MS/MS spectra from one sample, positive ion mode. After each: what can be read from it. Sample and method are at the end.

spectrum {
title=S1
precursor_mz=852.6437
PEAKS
794.603 <100> <C46H85NO7P+ (C3H6O lost)>;
852.651 <24> <C49H91NO8P+ precursor>;
184.074 <12> <C5H15NO4P+>
}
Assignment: Ion C49H91NO8P+, likely [M+H]+ of C49H90NO8P; structure open. Estimated probability 0.78. Retention 438 s.

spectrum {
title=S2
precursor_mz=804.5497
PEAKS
804.547 <100> <C44H80NNaO8P+ precursor>;
745.474 <16> <C41H71NaO8P+ (C3H9N lost)>;
621.481 <12>;
746.554 <7>;
184.072 <3>;
599.500 <2>;
146.982 <1> <C2H5NaO4P+>
}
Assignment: Ion C44H80NNaO8P+, likely [M+Na]+ of C44H80NO8P; structure open. Estimated probability 0.73. Retention 365 s.

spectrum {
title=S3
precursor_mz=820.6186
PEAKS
762.596 <100>;
820.619 <96> <C48H87NO7P+ precursor>;
184.073 <26> <C5H15NO4P+>
}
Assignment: Likely the lipid PC O-40:6 (C48H86NO7P, [M+H]+). Estimated probability 0.81. Retention 435 s.

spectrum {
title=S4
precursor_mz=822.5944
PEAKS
822.598 <100> <C47H85NO8P+ precursor>;
184.074 <20> <C5H15NO4P+>;
764.560 <17> <C44H79NO7P+ (C3H6O lost)>;
806.564 <4> <C46H81NO8P+ (CH4 lost)>
}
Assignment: Ion C47H85NO8P+, likely [M+H]+ of C47H84NO8P; structure open. A better scan would help confirm this. Estimated probability 0.75. Retention 373 s.

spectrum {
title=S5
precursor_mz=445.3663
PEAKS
445.367 <100> <C29H49O3+ precursor>;
427.355 <14> <C29H47O2+ (H2O lost)>;
417.372 <14> <C28H49O2+ (CO lost)>;
139.077 <9>;
385.346 <9> <C27H45O+ (C2H4O2 lost)>;
307.302 <8> <C21H39O+>;
341.022 <7>;
399.360 <7> <C28H47O+ (CH2O2 lost)>;
403.356 <7> <C27H47O2+ (C2H2O lost)>;
289.291 <6> <C21H37+>;
137.062 <4>;
429.086 <4>;
165.091 <3> <C10H13O2+>;
151.076 <3> <C9H11O2+>;
165.059 <3>;
163.148 <3> <C12H19+>;
83.087 <2> <C6H11+>;
121.103 <2>;
177.088 <2>;
291.227 <2>;
135.117 <2> <C10H15+>;
177.163 <2>;
179.104 <2>;
95.087 <2>;
375.284 <2>;
193.086 <2> <C11H13O3+>;
203.108 <2> <C13H15O2+>;
287.198 <2>
}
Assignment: The ion is C29H49O3+. A better scan would help confirm this. Estimated probability 0.96. Retention 366 s.

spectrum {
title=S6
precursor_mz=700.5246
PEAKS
700.528 <100> <C39H75NO7P+ precursor>;
337.274 <77> <C21H37O3+>;
364.261 <34>;
559.507 <23> <C37H67O3+>;
460.283 <5> <C23H43NO6P+>;
279.267 <3> <C19H35O+>
}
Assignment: Tentatively the lipid PE O-34:3 (C39H74NO7P, [M+H]+). Estimated probability 0.58. Retention 409 s.

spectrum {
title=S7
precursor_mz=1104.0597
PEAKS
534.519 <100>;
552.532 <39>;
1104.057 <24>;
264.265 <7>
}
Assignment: Ion formula probably C70H139N2O6+. Some main peaks are unassigned, so the spectrum may be mixed. Retention 437 s.

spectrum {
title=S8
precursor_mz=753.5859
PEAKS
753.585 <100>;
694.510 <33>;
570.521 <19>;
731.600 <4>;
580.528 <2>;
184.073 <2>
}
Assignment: The ion is C41H83N2NaO6P+. Retention 397 s.

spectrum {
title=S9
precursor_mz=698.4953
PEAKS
681.471 <100> <C42H65O7+ (NH3 lost)>;
698.497 <34> <C42H68NO7+ precursor>;
119.086 <28> <C9H11+>;
547.398 <7> <C33H55O6+>;
413.325 <5> <C24H45O5+>
}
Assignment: Ion formula probably C42H68NO7+. Estimated probability 0.58. Retention 372 s.
Chance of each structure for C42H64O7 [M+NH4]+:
0.14 CCCCCCCCCCCCCCCCCC(=O)OCC(O)C1OC(c2ccc(C)c(C)c2)OC2COC(c3ccc(C)c(C)c3)OC21
0.86 something else

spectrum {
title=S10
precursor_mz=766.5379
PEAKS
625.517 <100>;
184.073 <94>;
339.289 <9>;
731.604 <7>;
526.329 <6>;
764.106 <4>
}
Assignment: The ion is C43H77NO8P+. Retention 394 s.

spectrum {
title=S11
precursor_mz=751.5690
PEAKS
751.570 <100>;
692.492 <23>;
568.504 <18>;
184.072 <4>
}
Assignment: The ion is C41H81N2NaO6P+. Retention 370 s.

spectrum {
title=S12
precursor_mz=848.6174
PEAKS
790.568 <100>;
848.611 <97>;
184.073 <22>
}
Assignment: Ion formula probably C49H87NO8P+. A better scan would help confirm this. Retention 390 s.

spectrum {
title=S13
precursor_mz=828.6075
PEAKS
828.607 <100> <C46H87NO9P+ precursor>;
184.073 <17> <C5H15NO4P+>;
770.606 <14> <C44H85NO7P+ (C2H2O2 lost)>;
810.597 <1> <C46H85NO8P+ (H2O lost)>;
786.593 <1>
}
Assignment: Tentatively the lipid PC 38:3;O (C46H86NO9P, [M+H]+). Estimated probability 0.66. Retention 416 s.

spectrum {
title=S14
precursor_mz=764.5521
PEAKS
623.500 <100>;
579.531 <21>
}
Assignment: Ion formula probably C44H79NO7P+. A better scan would help confirm this. Estimated probability 0.61. Retention 377 s.

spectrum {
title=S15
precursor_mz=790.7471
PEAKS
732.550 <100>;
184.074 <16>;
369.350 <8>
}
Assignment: Ion formula probably C54H96NO2+. Some main peaks are unassigned, so the spectrum may be mixed. Retention 370 s.

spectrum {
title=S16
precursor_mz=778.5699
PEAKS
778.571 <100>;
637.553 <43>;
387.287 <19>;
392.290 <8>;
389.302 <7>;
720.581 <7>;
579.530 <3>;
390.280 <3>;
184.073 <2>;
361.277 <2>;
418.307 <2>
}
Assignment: The ion is C45H81NO7P+. Retention 440 s.

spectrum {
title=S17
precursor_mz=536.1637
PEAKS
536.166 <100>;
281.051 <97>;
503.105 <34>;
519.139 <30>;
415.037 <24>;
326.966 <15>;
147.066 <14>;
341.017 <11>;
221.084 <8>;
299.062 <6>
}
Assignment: Reads as siloxane background ion. Estimated probability 0.95. Retention 419 s.

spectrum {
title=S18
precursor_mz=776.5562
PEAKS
776.556 <100> <C45H79NO7P+ precursor>;
635.537 <32>;
387.288 <26> <C25H39O3+>;
390.277 <11>;
184.074 <4> <C5H15NO4P+>;
718.571 <2>;
760.583 <2>;
510.295 <2> <C27H45NO6P+>;
386.276 <1>
}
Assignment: The ion is C45H79NO7P+. Likely class: Glycerophospholipids. Estimated probability 0.99. Retention 412 s.

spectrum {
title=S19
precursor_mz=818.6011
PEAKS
818.604 <100> <C48H85NO7P+ precursor>;
760.583 <30>;
184.074 <20> <C5H15NO4P+>;
759.527 <2>;
633.580 <2>
}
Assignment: Likely the lipid PC O-40:7 (C48H84NO7P, [M+H]+). Estimated probability 0.83. Retention 431 s.

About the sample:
Sample origin: Homo sapiens
Study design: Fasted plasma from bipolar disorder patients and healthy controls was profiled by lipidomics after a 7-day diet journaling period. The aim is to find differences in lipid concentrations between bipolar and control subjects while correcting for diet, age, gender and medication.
Clinical group: bipolar disorder (type I)
Method: positive mode QTOF
Material: fasted plasma
Data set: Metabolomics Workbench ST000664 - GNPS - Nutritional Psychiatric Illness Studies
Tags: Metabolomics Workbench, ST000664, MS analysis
